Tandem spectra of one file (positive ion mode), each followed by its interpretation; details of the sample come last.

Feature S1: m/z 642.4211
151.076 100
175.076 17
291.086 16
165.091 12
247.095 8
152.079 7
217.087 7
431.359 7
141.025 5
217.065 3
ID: Ion C34H60NO10+, likely [M+NH4]+ of C34H56O10; structure open. It comes off at 392 s.
Peak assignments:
  291.086 = C15H15O6+
  247.095 = C14H15O4+
  217.087 = C13H13O3+
  175.076 = C11H11O2+
  165.091 = C10H13O2+
  151.076 = C9H11O2+

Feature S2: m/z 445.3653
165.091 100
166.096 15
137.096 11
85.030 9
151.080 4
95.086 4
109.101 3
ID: Best ion formula, uncertain: C29H49O3+. A better scan would help confirm this. It comes off at 400 s.
Peak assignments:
  165.091 = C10H13O2+
  137.096 = C9H13O+

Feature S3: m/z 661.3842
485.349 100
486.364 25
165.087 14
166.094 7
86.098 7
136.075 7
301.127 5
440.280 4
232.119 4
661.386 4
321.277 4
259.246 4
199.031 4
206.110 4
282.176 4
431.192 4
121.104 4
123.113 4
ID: Ion C35H58NaO10+, likely [M+Na]+ of C35H58O10; structure open. A better scan would help confirm this. It comes off at 401 s.
Peak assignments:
  661.386 = C35H58NaO10+ (precursor)
  485.349 = C27H49O7+
  165.087 = C8H14NaO2+

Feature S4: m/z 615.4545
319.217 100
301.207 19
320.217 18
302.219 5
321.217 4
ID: Composition C36H64NaO6+; not identified further. A better scan would help confirm this. Some main peaks are unassigned, so the spectrum may be mixed. It comes off at 406 s.

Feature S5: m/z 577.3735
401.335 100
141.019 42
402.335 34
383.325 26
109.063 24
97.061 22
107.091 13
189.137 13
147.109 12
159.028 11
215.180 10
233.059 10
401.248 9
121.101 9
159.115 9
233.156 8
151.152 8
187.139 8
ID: Composition C33H53O8+; not identified further. A better scan would help confirm this. Some main peaks are unassigned, so the spectrum may be mixed. It comes off at 406 s.

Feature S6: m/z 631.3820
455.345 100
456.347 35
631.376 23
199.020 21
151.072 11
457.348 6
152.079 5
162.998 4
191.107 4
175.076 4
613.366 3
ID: Ion C34H56NaO9+, likely [M+Na]+ of C34H56O9; structure open. It comes off at 441 s.
Peak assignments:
  631.376 = C34H56NaO9+ (precursor)
  455.345 = C28H48NaO3+
  199.020 = C6H8NaO6+
  151.072 = C7H12NaO2+

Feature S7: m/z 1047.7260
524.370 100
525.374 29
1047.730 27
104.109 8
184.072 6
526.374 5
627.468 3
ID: Composition C52H109N2O14P2+; not identified further. Some main peaks are unassigned, so the spectrum may be mixed. It comes off at 443 s.

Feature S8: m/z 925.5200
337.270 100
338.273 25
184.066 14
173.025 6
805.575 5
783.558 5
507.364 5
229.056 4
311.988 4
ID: Tentatively CCCCCC=CCC=CCCCCCCCC(=O)OCC(O)COP(=O)(O)OCC(O)COP(=O)(O)OCC(O)COC(=O)CCCCCCCC=CCC=CCCCCC or a related isomer (C45H82O15P2, [M+H]+). It comes off at 518 s.
Candidates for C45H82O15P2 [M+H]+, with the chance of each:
  CCCCCC=CCC=CCCCCCCCC(=O)OCC(O)COP(=O)(O)OCC(O)COP(=O)(O)OCC(O)COC(=O)CCCCCCCC=CCC=CCCCCC: 0.50
  something else: 0.50
Peak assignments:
  337.270 = C21H37O3+
  229.056 = C6H13O9+

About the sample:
Organism or sample type: Mus musculus
Acquired on: maXis
This injection: method: C18 reverse phase, ESI positive, maXis Impact HD; health: healthy; treatment: gavage of phenylalanocholic, leucocholic and tyrosocholic acid mix; extract: methanol-water (7:3); material: ileum; background: antibiotic treated (ampicillin, vancomycin, neomycin, metronidazole)
Study: Antibiotic Mice All Tissue
Keywords: Antibiotics, Bile Acids, Mice tissue
Repository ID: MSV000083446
